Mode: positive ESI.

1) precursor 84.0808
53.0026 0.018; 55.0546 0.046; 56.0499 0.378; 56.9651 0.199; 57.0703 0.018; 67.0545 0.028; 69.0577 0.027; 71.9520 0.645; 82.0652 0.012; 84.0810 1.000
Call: The ion is C5H10N+. The spectrum may be mixed. Retention time: 9.9 min. Energy setting: 32.

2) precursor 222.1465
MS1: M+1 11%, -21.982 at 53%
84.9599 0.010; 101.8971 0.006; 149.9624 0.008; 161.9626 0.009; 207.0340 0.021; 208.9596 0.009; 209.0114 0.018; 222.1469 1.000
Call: Likely siloxane background ion. This scan alone may not settle the call. Retention time: 9.9 min. Energy setting: 32.

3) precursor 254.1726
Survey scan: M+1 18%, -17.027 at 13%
84.9599 0.013; 182.0401 0.014; 182.0973 0.024; 183.0996 0.120 <C8H16NaO3+>; 222.1048 0.013; 222.1463 1.000 <C11H21NNaO2+>; 226.1068 0.020; 236.1633 0.010; 240.9384 0.026; 254.1730 0.449 <C12H25NNaO3+ (precursor)>
Call: Ion formula probably C12H25NNaO3+. This scan alone may not settle the call. Retention time: 9.9 min. Energy setting: 32.

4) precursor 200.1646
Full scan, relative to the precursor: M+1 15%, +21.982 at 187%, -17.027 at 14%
56.9653 0.078; 67.0544 0.205 <C5H7+>; 69.0704 0.125 <C5H9+>; 71.0493 0.122 <C4H7O+>; 81.0700 0.596 <C6H9+>; 84.9598 0.267; 85.0648 0.361 <C5H9O+>; 95.0856 0.671 <C7H11+>; 99.0805 0.135 <C6H11O+>; 100.9912 0.129; 105.0703 0.085 <C8H9+>; 106.9436 0.146; 108.9593 0.230; 119.0859 0.094 <C9H11+>; 121.1018 0.077 <C9H13+>; 123.1170 0.124 <C9H15+>; 136.9552 0.107; 137.1324 0.117 <C10H17+>; 147.1168 0.448 <C11H15+>; 153.9699 0.079; 154.9650 0.244; 155.0377 0.164; 159.0132 0.195; 165.1273 0.370 <C11H17O+>; 173.0490 1.000; 183.1380 0.229 <C11H19O2+>; 191.0594 0.197; 200.1663 0.089 <C11H22NO2+ (precursor)>
Call: The ion is C11H22NO2+. This scan alone may not settle the call. Retention time: 9.9 min. Energy setting: 32.

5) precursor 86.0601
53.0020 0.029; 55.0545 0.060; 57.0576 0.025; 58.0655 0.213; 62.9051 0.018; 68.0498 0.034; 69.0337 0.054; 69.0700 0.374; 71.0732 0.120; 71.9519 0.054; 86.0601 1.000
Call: The ion is C4H8NO+. Possibly formed in the source. The spectrum may be mixed. Retention time: 9.9 min. Energy setting: 32.

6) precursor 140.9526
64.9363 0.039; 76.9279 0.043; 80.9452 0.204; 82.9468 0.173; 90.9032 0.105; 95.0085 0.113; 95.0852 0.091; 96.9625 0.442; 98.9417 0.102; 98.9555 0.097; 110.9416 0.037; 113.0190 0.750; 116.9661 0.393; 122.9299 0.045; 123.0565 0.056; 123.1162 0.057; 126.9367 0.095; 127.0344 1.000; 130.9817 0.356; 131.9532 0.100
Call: Neutral losses: CO2 to 96.9625. The spectrum may be mixed. Retention time: 9.9 min. Energy setting: 32.

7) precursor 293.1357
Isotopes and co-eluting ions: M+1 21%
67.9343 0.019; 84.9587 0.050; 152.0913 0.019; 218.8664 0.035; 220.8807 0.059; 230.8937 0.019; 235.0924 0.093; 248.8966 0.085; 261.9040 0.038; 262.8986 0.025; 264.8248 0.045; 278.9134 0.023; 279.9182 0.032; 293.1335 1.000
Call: Likely inorganic or metal-containing ion. Retention time: 10.0 min. Energy setting: 32.

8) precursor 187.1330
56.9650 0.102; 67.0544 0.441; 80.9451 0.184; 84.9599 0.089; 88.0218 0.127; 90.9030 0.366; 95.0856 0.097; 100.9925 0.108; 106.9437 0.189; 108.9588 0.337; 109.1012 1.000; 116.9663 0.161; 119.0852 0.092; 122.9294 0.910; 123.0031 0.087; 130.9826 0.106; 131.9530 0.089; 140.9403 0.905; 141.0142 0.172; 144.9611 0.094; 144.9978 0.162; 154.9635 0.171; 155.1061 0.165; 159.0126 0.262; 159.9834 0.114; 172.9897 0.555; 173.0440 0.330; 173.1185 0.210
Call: Ion formula probably C10H19O3+. The call may need more than this one scan. Much of the strong signal is not assigned to this ion. The spectrum may be mixed. Retention time: 10.0 min. Energy setting: 32.

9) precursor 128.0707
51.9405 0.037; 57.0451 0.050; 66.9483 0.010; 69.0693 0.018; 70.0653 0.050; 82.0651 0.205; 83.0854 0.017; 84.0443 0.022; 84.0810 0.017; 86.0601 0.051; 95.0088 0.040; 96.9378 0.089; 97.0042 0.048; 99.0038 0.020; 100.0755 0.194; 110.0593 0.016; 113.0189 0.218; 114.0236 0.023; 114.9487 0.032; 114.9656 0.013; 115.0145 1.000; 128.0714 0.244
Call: The ion is C6H10NO2+. This scan alone may not settle the call. Much of the strong signal is not assigned to this ion. The spectrum may be mixed. Retention time: 10.0 min. Energy setting: 32.

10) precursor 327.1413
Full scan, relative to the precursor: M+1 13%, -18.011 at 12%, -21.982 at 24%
98.9842 0.716; 121.0631 0.495 <C6H10NaO+>; 123.0413 0.531 <C5H8NaO2+>; 137.0578 1.000 <C6H10NaO2+>; 168.8536 0.226; 197.0803 0.413 <C10H13O4+>; 228.8372 0.220; 253.1071 0.394 <C13H17O5+>; 300.7194 0.231; 313.2072 0.274
Call: Ion formula probably C14H24NaO7+. The call may need more than this one scan. Retention time: 10.0 min. Energy setting: 32.

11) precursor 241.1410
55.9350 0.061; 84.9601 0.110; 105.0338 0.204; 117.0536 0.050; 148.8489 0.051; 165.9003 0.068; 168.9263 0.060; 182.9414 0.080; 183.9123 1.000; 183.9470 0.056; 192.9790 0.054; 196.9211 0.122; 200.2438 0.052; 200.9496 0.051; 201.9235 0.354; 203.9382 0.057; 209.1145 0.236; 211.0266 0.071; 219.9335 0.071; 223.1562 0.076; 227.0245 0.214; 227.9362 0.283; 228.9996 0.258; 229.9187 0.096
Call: Likely inorganic or metal-containing ion. This scan alone may not settle the call. The spectrum may be mixed. Retention time: 10.0 min. Energy setting: 32.

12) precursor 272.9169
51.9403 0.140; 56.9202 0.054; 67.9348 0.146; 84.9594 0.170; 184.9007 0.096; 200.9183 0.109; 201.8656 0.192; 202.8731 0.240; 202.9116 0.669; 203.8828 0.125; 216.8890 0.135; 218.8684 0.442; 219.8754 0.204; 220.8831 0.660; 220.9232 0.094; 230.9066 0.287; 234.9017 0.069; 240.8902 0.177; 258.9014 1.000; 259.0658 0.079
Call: Likely inorganic or metal-containing ion. The spectrum may be mixed. Retention time: 10.0 min. Energy setting: 32.

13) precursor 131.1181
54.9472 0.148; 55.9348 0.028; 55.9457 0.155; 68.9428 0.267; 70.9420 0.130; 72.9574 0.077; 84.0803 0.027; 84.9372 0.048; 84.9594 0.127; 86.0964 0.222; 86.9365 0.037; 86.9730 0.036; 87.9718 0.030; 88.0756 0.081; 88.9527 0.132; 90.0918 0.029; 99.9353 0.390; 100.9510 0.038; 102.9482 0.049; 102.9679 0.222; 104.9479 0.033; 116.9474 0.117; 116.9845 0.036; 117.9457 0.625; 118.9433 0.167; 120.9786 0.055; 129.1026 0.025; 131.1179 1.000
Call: Likely inorganic or metal-containing ion. The spectrum may be mixed. Retention time: 10.0 min. Energy setting: 32.

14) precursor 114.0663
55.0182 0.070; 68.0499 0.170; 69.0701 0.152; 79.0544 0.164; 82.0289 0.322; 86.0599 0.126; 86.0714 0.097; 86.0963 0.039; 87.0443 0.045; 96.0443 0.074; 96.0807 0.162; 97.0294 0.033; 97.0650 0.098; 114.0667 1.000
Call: The ion is C4H8N3O+. The spectrum may be mixed. Retention time: 10.0 min. Energy setting: 32.

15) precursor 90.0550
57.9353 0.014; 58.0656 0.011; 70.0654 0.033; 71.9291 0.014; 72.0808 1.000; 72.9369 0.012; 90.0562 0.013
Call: Ion formula probably C3H8NO2+. Much of the strong signal is not assigned to this ion. The spectrum may be mixed. Retention time: 10.0 min. Energy setting: 32.

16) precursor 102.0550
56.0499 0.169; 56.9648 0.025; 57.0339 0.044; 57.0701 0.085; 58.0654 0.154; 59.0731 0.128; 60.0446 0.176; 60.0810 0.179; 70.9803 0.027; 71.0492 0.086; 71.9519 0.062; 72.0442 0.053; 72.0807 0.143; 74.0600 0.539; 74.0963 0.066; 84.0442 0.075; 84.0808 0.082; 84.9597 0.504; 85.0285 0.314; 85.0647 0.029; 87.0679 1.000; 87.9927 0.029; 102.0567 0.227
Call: Likely formula C4H7NO2 ([M+H]+, ion C4H8NO2+). The spectrum may be mixed. Retention time: 10.0 min. Energy setting: 32.

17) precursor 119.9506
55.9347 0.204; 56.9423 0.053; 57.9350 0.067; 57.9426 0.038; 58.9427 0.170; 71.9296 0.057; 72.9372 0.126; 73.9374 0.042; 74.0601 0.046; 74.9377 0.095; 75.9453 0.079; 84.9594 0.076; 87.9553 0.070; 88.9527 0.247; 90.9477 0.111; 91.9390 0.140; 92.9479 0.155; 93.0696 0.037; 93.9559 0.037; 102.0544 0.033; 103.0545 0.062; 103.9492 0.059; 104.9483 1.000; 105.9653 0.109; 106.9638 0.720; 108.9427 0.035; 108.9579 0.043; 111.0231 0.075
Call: Likely inorganic or metal-containing ion. The spectrum may be mixed. Retention time: 10.0 min. Energy setting: 32.

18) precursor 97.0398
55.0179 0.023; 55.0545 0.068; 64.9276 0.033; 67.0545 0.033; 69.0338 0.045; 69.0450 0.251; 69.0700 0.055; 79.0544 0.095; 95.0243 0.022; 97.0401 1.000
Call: Likely formula C4H4N2O ([M+H]+, ion C4H5N2O+). The spectrum may be mixed. Retention time: 10.0 min. Energy setting: 32.

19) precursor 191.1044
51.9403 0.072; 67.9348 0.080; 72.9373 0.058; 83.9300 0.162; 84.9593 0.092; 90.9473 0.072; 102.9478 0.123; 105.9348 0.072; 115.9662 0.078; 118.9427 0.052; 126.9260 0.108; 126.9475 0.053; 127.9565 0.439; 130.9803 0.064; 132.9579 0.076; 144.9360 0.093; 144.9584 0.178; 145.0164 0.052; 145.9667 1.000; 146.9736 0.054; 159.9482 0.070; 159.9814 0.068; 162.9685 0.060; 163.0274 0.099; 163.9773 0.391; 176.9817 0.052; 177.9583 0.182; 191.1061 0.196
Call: Likely inorganic or metal-containing ion. The spectrum may be mixed. Retention time: 10.0 min. Energy setting: 32.

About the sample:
Species: Homo sapiens
Acquired on: Thermo Q Exactive HF-X Orbitrap
Run details: run type: standard; material: NIST SRM 1950 blood plasma; chromatography: Reversed phase; Acquity UPLC HSS T3 C18 (100 x 2.1mm, 1.8um)
Study: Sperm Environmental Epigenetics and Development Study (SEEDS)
